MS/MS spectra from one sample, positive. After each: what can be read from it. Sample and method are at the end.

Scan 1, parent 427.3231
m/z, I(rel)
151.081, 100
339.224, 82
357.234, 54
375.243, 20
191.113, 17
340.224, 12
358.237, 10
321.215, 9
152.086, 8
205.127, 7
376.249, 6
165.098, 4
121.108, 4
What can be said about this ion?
Ion formula probably C28H43O3+. Much of the strong signal is not assigned to this ion. It comes off at 7.3 min.

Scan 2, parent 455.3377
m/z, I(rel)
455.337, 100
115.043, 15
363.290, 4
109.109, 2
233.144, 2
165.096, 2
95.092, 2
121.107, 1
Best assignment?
Ion formula probably C24H48NaO6+. A better scan would help confirm this. It comes off at 7.3 min.

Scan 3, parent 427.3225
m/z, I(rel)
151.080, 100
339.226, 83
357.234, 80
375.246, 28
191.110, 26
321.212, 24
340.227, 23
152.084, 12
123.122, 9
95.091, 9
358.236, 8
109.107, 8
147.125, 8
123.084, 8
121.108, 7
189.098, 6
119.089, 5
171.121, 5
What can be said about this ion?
Ion formula probably C28H43O3+. Much of the strong signal is not assigned to this ion. It comes off at 7.3 min.

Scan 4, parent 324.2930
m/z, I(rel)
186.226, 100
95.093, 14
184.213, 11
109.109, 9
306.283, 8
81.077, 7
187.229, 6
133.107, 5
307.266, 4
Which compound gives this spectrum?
Composition C20H38NO2+; not identified further. Much of the strong signal is not assigned to this ion. It comes off at 7.3 min.

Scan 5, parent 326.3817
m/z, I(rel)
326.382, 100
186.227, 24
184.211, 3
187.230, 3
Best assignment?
Ion formula probably C22H48N+. A better scan would help confirm this. It comes off at 7.4 min.

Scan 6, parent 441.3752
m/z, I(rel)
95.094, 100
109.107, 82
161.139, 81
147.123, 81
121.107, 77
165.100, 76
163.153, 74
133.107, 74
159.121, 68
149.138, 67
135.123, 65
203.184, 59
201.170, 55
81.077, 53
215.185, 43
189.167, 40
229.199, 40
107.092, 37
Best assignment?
Composition C30H49O2+; not identified further. Much of the strong signal is not assigned to this ion. It comes off at 7.6 min.

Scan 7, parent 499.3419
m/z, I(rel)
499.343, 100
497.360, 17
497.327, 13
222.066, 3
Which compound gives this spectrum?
Ion formula probably C29H48NaO5+. A better scan would help confirm this. It comes off at 8.1 min.

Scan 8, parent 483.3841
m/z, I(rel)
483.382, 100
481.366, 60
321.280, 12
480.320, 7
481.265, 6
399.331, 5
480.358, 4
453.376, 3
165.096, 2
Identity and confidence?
Ion formula probably C30H52NaO3+. A better scan would help confirm this. It comes off at 8.1 min.

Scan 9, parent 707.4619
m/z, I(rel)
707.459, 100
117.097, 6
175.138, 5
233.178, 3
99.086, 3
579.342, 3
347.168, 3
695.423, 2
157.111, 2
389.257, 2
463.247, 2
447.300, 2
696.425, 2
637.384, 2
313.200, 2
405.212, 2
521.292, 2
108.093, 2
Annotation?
Ion formula probably C34H68NaO13+. A better scan would help confirm this. It comes off at 8.1 min.

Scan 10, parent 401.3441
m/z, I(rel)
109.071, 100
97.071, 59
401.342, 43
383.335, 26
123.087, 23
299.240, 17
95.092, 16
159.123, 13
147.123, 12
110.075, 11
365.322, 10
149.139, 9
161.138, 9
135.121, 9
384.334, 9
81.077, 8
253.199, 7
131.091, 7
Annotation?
Ion C27H45O2+, likely [M+H]+ of C27H44O2; structure open. Much of the strong signal is not assigned to this ion. It comes off at 8.1 min.

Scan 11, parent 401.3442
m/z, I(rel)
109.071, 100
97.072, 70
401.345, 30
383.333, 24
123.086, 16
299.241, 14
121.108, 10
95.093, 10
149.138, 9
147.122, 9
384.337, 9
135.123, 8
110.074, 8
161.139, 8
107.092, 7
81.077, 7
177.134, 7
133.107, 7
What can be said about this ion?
Ion C27H45O2+, likely [M+H]+ of C27H44O2; structure open. Much of the strong signal is not assigned to this ion. It comes off at 8.2 min.

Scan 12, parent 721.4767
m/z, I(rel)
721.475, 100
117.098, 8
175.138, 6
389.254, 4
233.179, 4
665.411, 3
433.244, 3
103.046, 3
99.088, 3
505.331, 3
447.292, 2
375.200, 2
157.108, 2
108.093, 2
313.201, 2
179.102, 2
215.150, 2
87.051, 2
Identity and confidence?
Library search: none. No confident formula. Mass differences fit C4H8 to 665.411. It comes off at 8.5 min.

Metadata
Instrument: impact
Preparation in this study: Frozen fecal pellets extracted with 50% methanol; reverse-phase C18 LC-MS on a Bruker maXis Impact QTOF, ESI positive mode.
Run type: pooled QC
Method: LC-MS C18 positive ESI, maXis Impact
MassIVE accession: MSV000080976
